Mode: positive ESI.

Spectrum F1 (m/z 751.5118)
strong (>30%): 387.250 [C22H36NaO4+]
medium (5-30%): 138.066 184.074 310.310 355.224 [C21H32NaO3+] 388.254
weak (<5%): 95.060 345.203 389.256 502.007
Assignment: Best ion formula, uncertain: C44H72NaO8+. Estimated probability 0.73. tR 811 s.

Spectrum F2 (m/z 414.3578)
strong (>30%): 85.029 [C4H5O2+] 414.357 [precursor]
weak (<5%): 144.102 [C7H14NO2+]
Assignment: The ion is C24H48NO4+. Estimated probability 1.00. tR 766 s.

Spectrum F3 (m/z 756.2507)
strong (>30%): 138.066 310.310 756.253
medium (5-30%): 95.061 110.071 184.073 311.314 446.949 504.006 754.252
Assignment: Low-mass fragments fit 138.066 C6H8N3O+, 110.071 C5H8N3+, 95.061 C5H7N2+. tR 801 s.

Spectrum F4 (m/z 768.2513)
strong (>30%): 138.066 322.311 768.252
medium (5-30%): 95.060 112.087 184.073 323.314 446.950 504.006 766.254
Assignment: Low-mass fragments fit 138.066 C6H8N3O+, 112.087 C5H10N3+, 95.060 C5H7N2+. tR 793 s.

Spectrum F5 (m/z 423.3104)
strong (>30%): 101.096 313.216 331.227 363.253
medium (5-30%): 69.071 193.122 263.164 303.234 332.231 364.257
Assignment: Low-mass fragments fit 101.096 C6H13O+. Ranked ion formulas (unconfirmed): C25H43O5+ (53% of fragment height). tR 858 s.

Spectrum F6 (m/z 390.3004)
strong (>30%): 94.066 [C6H8N+] 246.185 [C16H24NO+ (C8H16O2 lost)] 315.232 [C21H31O2+ (C3H9NO lost)] 390.300 [precursor]
medium (5-30%): 178.122 [C11H16NO+] 247.188 330.243 [C21H32NO2+ (C3H8O lost)] 333.241 [C21H33O3+ (C3H7N lost)] 348.253 [C21H34NO3+ (C3H6 lost)] 375.289
Assignment: Best ion formula, uncertain: C24H40NO3+. Estimated probability 0.84. tR 887 s.

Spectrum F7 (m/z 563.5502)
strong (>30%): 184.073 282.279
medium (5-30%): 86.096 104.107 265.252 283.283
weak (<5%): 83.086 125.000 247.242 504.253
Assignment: Possibly a dimer of the ion at 282.279. Low-mass fragments fit 104.107 C5H14NO+, 86.096 C5H12N+. Often a marker: 104.107 (choline); isomers are possible. tR 845 s.

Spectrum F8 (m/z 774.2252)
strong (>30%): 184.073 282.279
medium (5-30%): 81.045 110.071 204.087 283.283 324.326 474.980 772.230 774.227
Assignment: Low-mass fragments fit 110.071 C5H8N3+. tR 832 s.

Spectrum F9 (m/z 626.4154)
strong (>30%): 104.107 [C5H14NO+] 567.343 [C29H53NaO7P+ (C3H9N lost)] 626.416 [precursor]
medium (5-30%): 86.097 [C5H12N+] 146.982 [C2H5NaO4P+] 421.367 [C27H49O3+] 568.346
weak (<5%): 105.111 143.070 [C7H11O3+] 623.032
Assignment: A weak lead: LPC 24:2, C32H62NO7P, [M+Na]+. Estimated probability 0.51. tR 856 s.

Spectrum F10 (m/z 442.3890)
strong (>30%): 85.029 [C4H5O2+] 442.389 [precursor]
weak (<5%): 86.032
Assignment: The ion is C26H52NO4+. Estimated probability 1.00. tR 824 s.

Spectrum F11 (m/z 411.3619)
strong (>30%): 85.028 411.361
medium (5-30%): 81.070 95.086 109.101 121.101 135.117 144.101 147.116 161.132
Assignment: Best ion formula, uncertain: C29H47O+. Another ion of the same compound would help confirm this. Much of the strong signal is not assigned to this ion. tR 761 s.

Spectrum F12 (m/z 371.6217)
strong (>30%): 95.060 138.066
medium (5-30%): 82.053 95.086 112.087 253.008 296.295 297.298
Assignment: Low-mass fragments fit 138.066 C6H8N3O+, 112.087 C5H10N3+, 95.086 C7H11+, 95.060 C5H7N2+. tR 769 s.

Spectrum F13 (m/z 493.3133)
strong (>30%): 251.125 [C12H20NaO4+] 361.198 [C19H30NaO5+ (C7H16O2 lost)] 461.287 [C25H42NaO6+ (CH4O lost)] 493.314 [precursor]
medium (5-30%): 252.127 333.204 [C18H30NaO4+ (C8H16O3 lost)] 362.202 419.242 462.291 463.293
Assignment: Best ion formula, uncertain: C26H46NaO7+. Estimated probability 0.60. tR 842 s.
Ranked candidates for C26H46O7 [M+Na]+: Gephyronic acid (hemiketal-beta), COC1C(C)C(CC(=O)O)OC(O)(C(C)CC(C)C(O)C2(C)OC2C(C)C=C(C)C)C1(C)C, p=6% | Gephyronic acid, COC(C(C)C(O)CC(=O)O)C(C)(C)C(=O)C(C)CC(C)C(O)C1(C)OC1C(C)C=C(C)C, p=5% | CCC(OC)C(C)C1CC1C(O)C(C)C=CC=C(C)C1OC(OC)C(OC)C(OC)C1OC, p=4% | CCC1OC(=O)C(C)C(=O)C(C)C(C(C)(C)C)C(C)(OC)CC(C)C(=O)C(C)C(O)C1(C)O, p=3% | other, p=82%

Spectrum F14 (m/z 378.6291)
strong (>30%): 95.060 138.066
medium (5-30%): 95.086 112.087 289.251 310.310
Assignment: Low-mass fragments fit 138.066 C6H8N3O+, 112.087 C5H10N3+, 95.086 C7H11+, 95.060 C5H7N2+. tR 810 s.

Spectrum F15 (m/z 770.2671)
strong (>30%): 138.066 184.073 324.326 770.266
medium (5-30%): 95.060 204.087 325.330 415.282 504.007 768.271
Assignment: Low-mass fragments fit 138.066 C6H8N3O+, 95.060 C5H7N2+. tR 872 s.

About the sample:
Sample origin: Pseudoceratina (sponge)
Extract: dichloromethane-methanol (1:1)
Material: frozen sponge tissue
Method: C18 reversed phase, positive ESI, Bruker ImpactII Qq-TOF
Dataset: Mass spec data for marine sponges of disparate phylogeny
